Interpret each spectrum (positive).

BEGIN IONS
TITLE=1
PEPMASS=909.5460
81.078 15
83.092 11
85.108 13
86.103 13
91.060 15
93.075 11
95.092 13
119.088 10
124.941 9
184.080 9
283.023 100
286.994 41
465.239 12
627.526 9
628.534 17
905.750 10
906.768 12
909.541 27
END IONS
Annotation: Probably PI 38:4, C47H83O13P, as [M+Na]+. Observed at 8.7 min.

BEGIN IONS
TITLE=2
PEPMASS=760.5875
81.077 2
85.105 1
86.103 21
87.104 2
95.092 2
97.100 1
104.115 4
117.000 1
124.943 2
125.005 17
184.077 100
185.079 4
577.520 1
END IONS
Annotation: Likely formula C42H82NO8P ([M+H]+, ion C42H83NO8P+). A better scan would help confirm this. Observed at 8.7 min.
Peak formulas, by exact mass: 184.077 C12H10NO+

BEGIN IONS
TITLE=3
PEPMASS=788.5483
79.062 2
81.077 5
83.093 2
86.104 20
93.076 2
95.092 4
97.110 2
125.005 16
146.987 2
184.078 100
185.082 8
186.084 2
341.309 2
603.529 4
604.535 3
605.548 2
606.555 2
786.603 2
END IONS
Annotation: A weak lead: PC 34:3;O2, C42H78NO10P, [M+H]+. Observed at 8.8 min.
Peak formulas, by exact mass: 184.078 C12H10NO+

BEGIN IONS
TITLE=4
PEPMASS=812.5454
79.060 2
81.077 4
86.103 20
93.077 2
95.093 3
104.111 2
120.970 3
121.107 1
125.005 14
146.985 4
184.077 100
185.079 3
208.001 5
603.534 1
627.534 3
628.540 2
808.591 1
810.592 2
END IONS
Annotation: The ion is C44H79NO10P+. A better scan would help confirm this. Observed at 8.8 min.
Peak formulas, by exact mass: 184.077 C12H10NO+ | 208.001 C5H7NO6P+

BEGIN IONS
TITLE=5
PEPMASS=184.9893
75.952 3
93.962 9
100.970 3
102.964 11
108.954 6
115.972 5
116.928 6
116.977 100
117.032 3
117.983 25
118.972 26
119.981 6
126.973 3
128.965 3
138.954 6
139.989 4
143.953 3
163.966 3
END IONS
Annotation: Likely inorganic or metal-containing ion. Observed at 8.8 min.

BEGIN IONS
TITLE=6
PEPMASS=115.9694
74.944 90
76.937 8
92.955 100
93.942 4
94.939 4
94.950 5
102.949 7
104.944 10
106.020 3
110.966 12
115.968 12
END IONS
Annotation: Likely inorganic or metal-containing ion. Observed at 8.8 min.

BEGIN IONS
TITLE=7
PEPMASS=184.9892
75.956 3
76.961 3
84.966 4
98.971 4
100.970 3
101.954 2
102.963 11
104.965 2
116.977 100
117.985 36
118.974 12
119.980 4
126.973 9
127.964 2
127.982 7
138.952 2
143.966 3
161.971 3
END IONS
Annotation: Likely inorganic or metal-containing ion. Observed at 8.8 min.

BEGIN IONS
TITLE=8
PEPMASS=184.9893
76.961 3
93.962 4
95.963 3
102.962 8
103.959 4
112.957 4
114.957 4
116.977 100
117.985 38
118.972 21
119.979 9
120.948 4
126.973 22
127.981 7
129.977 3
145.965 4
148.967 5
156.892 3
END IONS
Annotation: Likely inorganic or metal-containing ion. Observed at 8.8 min.

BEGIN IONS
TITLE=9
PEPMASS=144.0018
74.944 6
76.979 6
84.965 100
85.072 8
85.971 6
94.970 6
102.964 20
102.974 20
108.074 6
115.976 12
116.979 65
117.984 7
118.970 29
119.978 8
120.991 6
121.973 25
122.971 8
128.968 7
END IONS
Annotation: Likely inorganic or metal-containing ion. Observed at 8.8 min.

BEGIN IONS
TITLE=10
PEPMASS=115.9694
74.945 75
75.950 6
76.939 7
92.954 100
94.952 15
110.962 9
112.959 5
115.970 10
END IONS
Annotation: Likely inorganic or metal-containing ion. Observed at 8.8 min.

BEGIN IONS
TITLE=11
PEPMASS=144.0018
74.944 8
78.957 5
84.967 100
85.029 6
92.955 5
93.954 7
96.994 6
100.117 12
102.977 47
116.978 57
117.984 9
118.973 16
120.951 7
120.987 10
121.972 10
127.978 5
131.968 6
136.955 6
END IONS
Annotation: Likely inorganic or metal-containing ion. Observed at 8.8 min.

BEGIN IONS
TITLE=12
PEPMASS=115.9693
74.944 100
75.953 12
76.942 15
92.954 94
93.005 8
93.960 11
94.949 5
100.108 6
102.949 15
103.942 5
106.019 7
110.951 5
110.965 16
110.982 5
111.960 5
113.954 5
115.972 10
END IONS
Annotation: Likely inorganic or metal-containing ion. Observed at 8.8 min.

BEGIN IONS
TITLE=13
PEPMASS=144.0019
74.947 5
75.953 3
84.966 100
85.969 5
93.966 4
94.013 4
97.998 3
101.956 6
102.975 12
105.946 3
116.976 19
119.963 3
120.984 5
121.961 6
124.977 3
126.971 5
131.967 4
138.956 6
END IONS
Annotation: Likely inorganic or metal-containing ion. Observed at 8.9 min.

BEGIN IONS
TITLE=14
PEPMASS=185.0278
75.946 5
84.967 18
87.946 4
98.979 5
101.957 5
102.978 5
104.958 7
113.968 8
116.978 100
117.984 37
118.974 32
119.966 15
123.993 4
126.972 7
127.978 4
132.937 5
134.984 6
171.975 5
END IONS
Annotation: Likely inorganic or metal-containing ion. A better scan would help confirm this. Observed at 8.9 min.

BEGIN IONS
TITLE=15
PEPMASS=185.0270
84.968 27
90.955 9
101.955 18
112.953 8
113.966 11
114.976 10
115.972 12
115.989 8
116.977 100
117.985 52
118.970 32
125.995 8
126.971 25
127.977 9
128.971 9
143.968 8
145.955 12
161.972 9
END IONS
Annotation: Likely inorganic or metal-containing ion. A better scan would help confirm this. Observed at 9.0 min.

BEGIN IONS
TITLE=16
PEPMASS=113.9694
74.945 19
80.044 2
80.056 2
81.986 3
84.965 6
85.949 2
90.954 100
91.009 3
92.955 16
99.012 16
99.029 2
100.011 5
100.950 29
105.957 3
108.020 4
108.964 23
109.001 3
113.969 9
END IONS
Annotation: Likely inorganic or metal-containing ion. A better scan would help confirm this. Observed at 9.0 min.

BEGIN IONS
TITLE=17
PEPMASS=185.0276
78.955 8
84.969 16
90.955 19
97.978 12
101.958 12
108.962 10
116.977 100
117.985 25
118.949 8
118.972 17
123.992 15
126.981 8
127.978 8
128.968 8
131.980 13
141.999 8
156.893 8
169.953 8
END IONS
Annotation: Likely inorganic or metal-containing ion. A better scan would help confirm this. Observed at 9.0 min.

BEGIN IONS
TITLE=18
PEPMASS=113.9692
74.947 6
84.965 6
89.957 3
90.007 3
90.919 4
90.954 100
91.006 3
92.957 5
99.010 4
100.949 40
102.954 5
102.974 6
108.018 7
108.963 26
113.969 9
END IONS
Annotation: Likely inorganic or metal-containing ion. A better scan would help confirm this. Observed at 9.0 min.

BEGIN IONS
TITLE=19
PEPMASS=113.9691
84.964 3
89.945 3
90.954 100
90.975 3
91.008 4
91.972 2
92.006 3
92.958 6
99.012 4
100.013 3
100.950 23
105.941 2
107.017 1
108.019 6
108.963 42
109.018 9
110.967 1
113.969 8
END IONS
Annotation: Likely inorganic or metal-containing ion. A better scan would help confirm this. Observed at 9.0 min.

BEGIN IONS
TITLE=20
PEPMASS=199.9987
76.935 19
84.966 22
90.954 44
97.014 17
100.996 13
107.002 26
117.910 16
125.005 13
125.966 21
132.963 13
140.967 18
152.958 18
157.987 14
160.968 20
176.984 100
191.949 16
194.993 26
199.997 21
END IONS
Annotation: Likely inorganic or metal-containing ion. A better scan would help confirm this. Observed at 9.0 min.

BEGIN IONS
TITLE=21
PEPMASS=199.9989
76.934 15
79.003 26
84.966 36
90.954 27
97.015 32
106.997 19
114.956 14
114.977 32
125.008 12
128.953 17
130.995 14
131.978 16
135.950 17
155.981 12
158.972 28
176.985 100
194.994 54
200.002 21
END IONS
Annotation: Likely inorganic or metal-containing ion. Observed at 9.1 min.

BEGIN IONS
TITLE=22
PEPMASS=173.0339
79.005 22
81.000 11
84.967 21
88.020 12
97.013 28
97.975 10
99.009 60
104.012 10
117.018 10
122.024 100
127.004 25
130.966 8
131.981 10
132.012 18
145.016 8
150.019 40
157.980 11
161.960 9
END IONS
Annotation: Unknown. Observed at 9.1 min.

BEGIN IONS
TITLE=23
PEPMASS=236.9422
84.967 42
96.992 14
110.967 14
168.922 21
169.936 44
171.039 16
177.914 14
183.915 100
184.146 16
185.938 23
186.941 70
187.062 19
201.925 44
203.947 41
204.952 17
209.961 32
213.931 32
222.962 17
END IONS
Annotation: Likely inorganic or metal-containing ion. A better scan would help confirm this. Observed at 9.2 min.

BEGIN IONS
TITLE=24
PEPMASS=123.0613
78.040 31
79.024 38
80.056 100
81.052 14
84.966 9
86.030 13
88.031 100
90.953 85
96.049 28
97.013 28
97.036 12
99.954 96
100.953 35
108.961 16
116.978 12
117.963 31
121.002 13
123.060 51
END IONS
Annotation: Losses from the precursor: C2H2O to 81.052, HNCO to 80.056, CH3NO to 78.040. Observed at 9.2 min.

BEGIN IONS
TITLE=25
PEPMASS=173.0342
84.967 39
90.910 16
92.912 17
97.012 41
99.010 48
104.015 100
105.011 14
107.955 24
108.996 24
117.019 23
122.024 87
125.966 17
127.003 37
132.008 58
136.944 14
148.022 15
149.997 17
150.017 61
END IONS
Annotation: Not annotated. Observed at 9.2 min.

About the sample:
Acquired on: impact
Study design: Mouse ears were infected intradermally with Leishmania major or left uninfected, and tissue from the lesion center and the surrounding edge was collected 8 weeks later. The study asks how infection changes host tissue metabolite profiles, mainly glycerophosphocholines.
This injection: method: organic extract, LC-MS positive; run type: pooled QC
Project: Leishmania major ear infection Apr 2017
